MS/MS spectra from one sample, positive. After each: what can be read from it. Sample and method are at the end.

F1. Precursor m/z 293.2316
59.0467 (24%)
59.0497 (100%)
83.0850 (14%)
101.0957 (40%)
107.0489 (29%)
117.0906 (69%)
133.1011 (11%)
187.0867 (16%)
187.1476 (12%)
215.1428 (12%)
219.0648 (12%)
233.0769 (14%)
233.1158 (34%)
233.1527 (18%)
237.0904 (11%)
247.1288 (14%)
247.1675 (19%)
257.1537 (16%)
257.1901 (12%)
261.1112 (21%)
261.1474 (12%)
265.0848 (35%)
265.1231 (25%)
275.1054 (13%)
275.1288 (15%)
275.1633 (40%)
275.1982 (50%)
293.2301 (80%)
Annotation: Best ion formula, uncertain: C15H33O5+. Elutes at 6.9 min.

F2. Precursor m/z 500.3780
57.0331 (4%)
59.0488 (65%) C3H7O+
87.0433 (3%)
99.0800 (4%) C6H11O+
115.0749 (7%) C6H11O2+
117.0905 (100%) C6H13O2+
135.1011 (4%)
175.1322 (27%) C9H19O3+
233.1788 (9%)
Annotation: [M+NH4]+ of C24H50O9, probably PPG (8), CC(O)COC(C)COC(C)COC(C)COC(C)COC(C)COC(C)COC(C)CO. Class: Organooxygen compounds. Elutes at 7.1 min.
Structure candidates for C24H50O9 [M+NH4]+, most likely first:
PPG (8), CC(O)COC(C)COC(C)COC(C)COC(C)COC(C)COC(C)COC(C)CO 72%
CC(O)COC(C)COC(C)COC(C)COCC(C)OCC(C)OCC(C)OCC(C)O 6%
not listed 22%

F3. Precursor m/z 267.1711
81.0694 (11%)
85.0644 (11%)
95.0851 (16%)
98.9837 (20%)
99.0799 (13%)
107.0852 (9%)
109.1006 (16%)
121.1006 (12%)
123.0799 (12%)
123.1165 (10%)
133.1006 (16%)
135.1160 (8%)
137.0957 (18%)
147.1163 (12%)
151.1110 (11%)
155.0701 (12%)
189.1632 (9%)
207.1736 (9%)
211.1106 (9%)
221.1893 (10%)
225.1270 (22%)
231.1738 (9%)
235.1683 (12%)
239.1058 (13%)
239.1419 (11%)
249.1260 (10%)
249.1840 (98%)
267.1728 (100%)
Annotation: By mass alone: 155.0701 C8H11O3+, 151.1110 C10H15O+, 147.1163 C11H15+, 137.0957 C9H13O+, 135.1160 C10H15+, 133.1006 C10H13+, 123.1165 C9H15+, 123.0799 C8H11O+, 121.1006 C9H13+, 109.1006 C8H13+, 107.0852 C8H11+, 99.0799 C6H11O+, 95.0851 C7H11+, 85.0644 C5H9O+, 81.0694 C6H9+. Elutes at 9.2 min.

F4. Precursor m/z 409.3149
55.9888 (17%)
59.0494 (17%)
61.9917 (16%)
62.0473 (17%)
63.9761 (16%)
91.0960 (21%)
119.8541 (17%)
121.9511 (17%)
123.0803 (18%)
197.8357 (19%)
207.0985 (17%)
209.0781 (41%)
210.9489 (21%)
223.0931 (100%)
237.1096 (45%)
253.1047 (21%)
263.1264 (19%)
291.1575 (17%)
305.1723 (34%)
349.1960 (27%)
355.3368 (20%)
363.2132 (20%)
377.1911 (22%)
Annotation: Best ion formula, uncertain: C21H45O7+. A better scan would help confirm this. Elutes at 8.5 min.

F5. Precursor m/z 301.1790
95.0855 (1%) C7H11+
109.1006 (4%) C8H13+ loss of C11H12O3
125.0960 (2%) C8H13O+ loss of C11H12O2
131.0850 (10%) C10H11+ loss of C9H14O3
149.0961 (1%) C10H13O+ loss of C9H12O2
173.0965 (1%)
177.0905 (2%) C11H13O2+ loss of C8H12O
189.0913 (1%)
191.0694 (3%) C11H11O3+ loss of C8H14
191.1056 (2%) C12H15O2+ loss of C7H10O
197.1329 (1%)
237.1643 (1%)
239.1778 (2%) C18H23+ loss of CH2O3
240.2315 (2%)
241.0856 (1%)
241.1212 (3%) C16H17O2+ loss of C3H8O
241.1566 (3%)
255.1736 (20%) C18H23O+ loss of CH2O2
259.1326 (2%) C16H19O3+ loss of C3H6
259.1706 (1%)
265.1583 (1%) C19H21O+ loss of 2 H2O
269.0808 (1%)
269.1167 (2%)
282.0090 (2%)
283.1692 (8%)
283.2052 (2%)
290.0141 (3%)
301.1795 (100%) precursor
Annotation: Ion C19H25O3+, likely [M+H]+ of C19H24O3; structure open. Elutes at 8.4 min.
Structure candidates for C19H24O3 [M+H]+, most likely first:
Angustanoic acid G, CC(=O)c1ccc2c(c1)CCC1C(C)(C(=O)O)CCCC21C 7%
CC(C(=O)O)c1ccc2c(c1)C(=O)CC1C(C)CCCC21C (in silico) 5%
Cc1cc2c(cc1C(=O)O)C1(C)CCCC(C)(C)C1CC2=O 4%
CC(C)c1ccc2c(c1)C(=O)CC1C(C(=O)O)CCCC21C 3%
not listed 81%

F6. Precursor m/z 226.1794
163.1473 (18%) C12H19+ loss of CH5NO2
180.1741 (25%) C12H22N+ loss of CH2O2
181.1590 (7%) C12H21O+ loss of CH3NO
198.0924 (6%)
198.1842 (10%) C12H24NO+ loss of CO
226.1799 (100%) precursor
Annotation: Ion C13H24NO2+, likely [M+H]+ of C13H23NO2; structure open. Class: Carboxylic acids and derivatives. Elutes at 6.4 min.

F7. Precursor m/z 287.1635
159.0800 (28%) C11H11O+ loss of C7H12O2
241.1589 (9%)
269.1545 (5%)
287.1628 (100%) precursor
Annotation: Ion C18H23O3+, likely [M+H]+ of C18H22O3; structure open. Elutes at 8.4 min.
Structure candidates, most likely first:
16alpha-hydroxyestrone, CC12CCC3c4ccc(O)cc4CCC3C1CC(O)C2=O as [M+H]+ 22%
Estetrol, CC12CCC3c4ccc(O)cc4CCC3C1C(O)C(O)C2O as [M+H-H2O]+ 4%
not listed 74%

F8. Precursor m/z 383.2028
67.0538 (1%)
109.1007 (3%) C8H13+
155.1063 (1%)
173.1167 (1%) C9H17O3+
207.0623 (1%)
225.0724 (1%)
253.0675 (1%)
267.1196 (6%) C12H20NaO5+ loss of C6H12O2
268.1229 (1%)
271.0778 (1%)
281.1350 (4%) C13H22NaO5+ loss of C5H10O2
282.1384 (1%)
327.1404 (17%) C14H24NaO7+ loss of C4H8
328.1439 (3%)
383.2028 (100%) precursor
Annotation: [M+Na]+ of C18H32O7, probably Tributyl citrate, CCCCOC(=O)CC(O)(CC(=O)OCCCC)C(=O)OCCCC. Class: Carboxylic acids and derivatives. Elutes at 9.7 min.
Structure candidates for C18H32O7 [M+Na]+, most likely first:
Tributyl citrate, CCCCOC(=O)CC(O)(CC(=O)OCCCC)C(=O)OCCCC 86%
tris(2-methylpropyl) 2-hydroxypropane-1,2,3-tricarboxylate, CC(C)COC(=O)CC(O)(CC(=O)OCC(C)C)C(=O)OCC(C)C 6%
not listed 8%

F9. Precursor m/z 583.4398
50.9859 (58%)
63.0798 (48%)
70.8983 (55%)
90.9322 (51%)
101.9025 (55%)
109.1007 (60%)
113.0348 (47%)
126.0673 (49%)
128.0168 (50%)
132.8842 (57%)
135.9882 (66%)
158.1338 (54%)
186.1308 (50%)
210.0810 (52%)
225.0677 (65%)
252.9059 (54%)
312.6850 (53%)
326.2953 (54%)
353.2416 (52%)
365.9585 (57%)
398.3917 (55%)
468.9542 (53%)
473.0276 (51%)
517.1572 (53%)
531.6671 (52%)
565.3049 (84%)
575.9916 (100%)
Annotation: Best ion formula, uncertain: C30H63O10+. A better scan would help confirm this. Elutes at 9.6 min.

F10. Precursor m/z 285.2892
240.2316 (100%) C15H30NO+ loss of C2H7N
241.2348 (10%)
285.2892 (97%) precursor
Annotation: Tentatively N-[3-(Dimethylamino)propyl]dodecanamide, CCCCCCCCCCCC(=O)NCCCN(C)C or a related isomer (C17H36N2O, [M+H]+). Elutes at 7.4 min.
Structure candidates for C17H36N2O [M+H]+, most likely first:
N-[3-(Dimethylamino)propyl]dodecanamide, CCCCCCCCCCCC(=O)NCCCN(C)C 42%
N-[2-(dimethylamino)ethyl]tridecanamide, CCCCCCCCCCCCC(=O)NCCN(C)C 8%
N-[3-(ethylamino)propyl]dodecanamide, CCCCCCCCCCCC(=O)NCCCNCC 4%
not listed 46%

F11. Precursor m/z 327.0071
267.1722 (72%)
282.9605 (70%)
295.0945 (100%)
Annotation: Best ion formula, uncertain: C9H19Cl3O4P+. A better scan would help confirm this. Elutes at 8.2 min.

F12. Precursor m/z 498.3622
59.0468 (18%)
59.0498 (44%) C3H7O+
97.0643 (12%) C6H9O+
99.0804 (5%) C6H11O+
115.0748 (100%) C6H11O2+
117.0905 (74%) C6H13O2+
175.1323 (18%) C9H19O3+
233.1745 (9%) C12H25O4+
Annotation: Ion C24H52NO9+, likely [M+NH4]+ of C24H48O9; structure open. Class: Organooxygen compounds. Elutes at 7.4 min.

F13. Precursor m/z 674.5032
59.0467 (10%)
59.0496 (58%) C3H7O+
61.9927 (6%)
63.8856 (5%)
89.9042 (7%)
100.8787 (7%)
115.0745 (13%) C6H11O2+
117.0905 (100%) C6H13O2+
149.8580 (7%)
161.0967 (6%)
161.7947 (8%)
175.1320 (23%) C9H19O3+
194.7934 (6%)
217.1396 (6%)
233.1732 (11%) C12H25O4+
317.8890 (7%)
346.4232 (6%)
441.3282 (6%)
443.2979 (6%)
468.2249 (7%)
469.5639 (7%)
485.7192 (10%)
541.3492 (7%)
643.7698 (9%)
671.6156 (6%)
Annotation: [M+NH4]+ of C33H68O12, probably PPG (11), CC(O)COC(C)COC(C)COC(C)COC(C)COC(C)COC(C)COC(C)COC(C)COC(C)COC(C)CO. Class: Organooxygen compounds. A better scan would help confirm this. Elutes at 8.7 min.
Structure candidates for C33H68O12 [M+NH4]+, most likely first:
PPG (11), CC(O)COC(C)COC(C)COC(C)COC(C)COC(C)COC(C)COC(C)COC(C)COC(C)COC(C)CO 73%
not listed 27%

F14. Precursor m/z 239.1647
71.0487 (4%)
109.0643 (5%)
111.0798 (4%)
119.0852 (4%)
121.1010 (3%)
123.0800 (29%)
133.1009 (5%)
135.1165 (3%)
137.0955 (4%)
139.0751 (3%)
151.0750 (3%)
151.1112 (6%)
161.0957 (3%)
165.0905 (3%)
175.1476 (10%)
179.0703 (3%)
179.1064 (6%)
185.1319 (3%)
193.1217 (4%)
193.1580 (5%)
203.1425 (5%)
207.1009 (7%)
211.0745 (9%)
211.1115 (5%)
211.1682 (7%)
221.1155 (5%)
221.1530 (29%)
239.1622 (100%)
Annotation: Neutral losses: H2O to 221.1530, 2 H2O to 203.1425, C2H6O to 193.1217, CH2O2 + H2O to 175.1476. By mass alone: 165.0905 C10H13O2+, 151.1112 C10H15O+, 151.0750 C9H11O2+, 139.0751 C8H11O2+, 137.0955 C9H13O+, 135.1165 C10H15+, 133.1009 C10H13+, 123.0800 C8H11O+, 121.1010 C9H13+, 119.0852 C9H11+, 111.0798 C7H11O+, 109.0643 C7H9O+, 71.0487 C4H7O+. Elutes at 6.7 min.

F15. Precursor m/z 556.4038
59.0467 (16%)
59.0497 (65%) C3H7O+
64.0118 (4%)
65.0225 (4%) CH5O3+
82.8783 (4%)
87.0437 (7%) C4H7O2+
97.0645 (13%) C6H9O+
101.0956 (9%) C6H13O+
110.0925 (4%)
115.0748 (79%) C6H11O2+
117.0905 (100%) C6H13O2+
119.9222 (4%)
127.9682 (4%)
155.8333 (4%)
157.1226 (4%)
175.1321 (25%) C9H19O3+
178.1369 (4%)
186.0277 (5%)
210.1618 (4%)
514.3372 (5%)
Annotation: Ion C27H58NO10+, likely [M+NH4]+ of C27H54O10; structure open. Class: Organooxygen compounds. Elutes at 8.0 min.

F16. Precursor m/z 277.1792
97.0645 (4%) C6H9O+ loss of C11H16O2
109.0645 (8%) C7H9O+ loss of C10H16O2
109.1008 (1%)
111.0802 (2%) C7H11O+ loss of C10H14O2
121.0646 (2%) C8H9O+ loss of C9H16O2
121.1009 (6%) C9H13+ loss of C8H12O3
123.0802 (19%) C8H11O+ loss of C9H14O2
131.0853 (2%)
139.1115 (3%) C9H15O+ loss of C8H10O2
149.0959 (3%) C10H13O+ loss of C7H12O2
157.1011 (1%)
167.1064 (5%) C10H15O2+ loss of C7H10O
173.1324 (3%) C13H17+ loss of C4H8O3
203.1428 (1%)
213.1636 (14%) C16H21+ loss of CH2O2 + H2O
214.1669 (2%)
231.1740 (59%) C16H23O+ loss of CH2O2
232.1775 (7%)
259.1691 (4%) C17H23O2+ loss of H2O
277.1792 (100%) precursor
Annotation: Tentatively 13-Keto-8(14)-Podocarpen-18-oic acid, CC1(C(=O)O)CCCC2(C)C3CCC(=O)C=C3CCC12 (C17H24O3, [M+H]+). Elutes at 6.9 min.
Structure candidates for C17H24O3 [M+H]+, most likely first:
13-Keto-8(14)-Podocarpen-18-oic acid, CC1(C(=O)O)CCCC2(C)C3CCC(=O)C=C3CCC12 60%
CC1(C(=O)O)CCC2C(CCC3=CC(=O)CCC32C)C1 4%
CC(C)=C1CC(C)(C(=O)O)C23CCCC12CC(=O)CC3 3%
not listed 33%

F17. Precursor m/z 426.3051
101.0592 (100%) C5H9O2+
117.0902 (3%)
231.1472 (4%)
426.2997 (4%) precursor
Annotation: Ion C20H44NO8+, likely [M+NH4]+ of C20H40O8; structure open. A better scan would help confirm this. Elutes at 7.3 min.
Structure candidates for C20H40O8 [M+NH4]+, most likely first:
CC(=O)OCC(C)OCC(C)OCC(C)OCC(C)OCC(C)OCC(C)O (in silico) 10%
CC(=O)OC(C)COC(C)COC(C)COC(C)COC(C)COC(C)CO (in silico) 3%
not listed 87%

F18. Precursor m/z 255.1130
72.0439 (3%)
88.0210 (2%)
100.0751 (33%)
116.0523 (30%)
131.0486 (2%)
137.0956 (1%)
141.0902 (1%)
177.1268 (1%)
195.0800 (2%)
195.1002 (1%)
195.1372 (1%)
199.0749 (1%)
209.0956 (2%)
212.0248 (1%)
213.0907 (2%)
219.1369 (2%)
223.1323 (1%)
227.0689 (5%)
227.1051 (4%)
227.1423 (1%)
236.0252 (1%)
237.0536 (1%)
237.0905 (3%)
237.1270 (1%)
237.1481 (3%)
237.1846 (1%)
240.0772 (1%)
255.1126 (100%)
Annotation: By mass alone: 100.0751 C5H10NO+, 72.0439 C3H6NO+. Elutes at 6.5 min.

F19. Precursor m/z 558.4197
59.0466 (12%)
59.0496 (64%) C3H7O+
99.0800 (5%) C6H11O+
115.0748 (9%) C6H11O2+
117.0905 (100%) C6H13O2+
175.1322 (32%) C9H19O3+
233.1737 (8%) C12H25O4+
Annotation: [M+NH4]+ of C27H56O10, probably PPG (9), CC(O)COC(C)COC(C)COC(C)COC(C)COC(C)COC(C)COC(C)COC(C)CO. Class: Organooxygen compounds. Elutes at 7.7 min.
Structure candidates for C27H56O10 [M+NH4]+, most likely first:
PPG (9), CC(O)COC(C)COC(C)COC(C)COC(C)COC(C)COC(C)COC(C)COC(C)CO 70%
not listed 30%

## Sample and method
Source given for the study: environmental samples
MS platform: LTQ Orbitrap Elite
Study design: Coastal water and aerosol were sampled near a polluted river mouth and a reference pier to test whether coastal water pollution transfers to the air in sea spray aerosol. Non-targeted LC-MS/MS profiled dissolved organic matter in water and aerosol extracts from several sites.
Setting: coastal air
Method: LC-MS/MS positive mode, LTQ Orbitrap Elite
Site: Imperial Beach
Material: aerosol
Latitude and longitude as deposited: 32.58 N, 117.13 W
Title: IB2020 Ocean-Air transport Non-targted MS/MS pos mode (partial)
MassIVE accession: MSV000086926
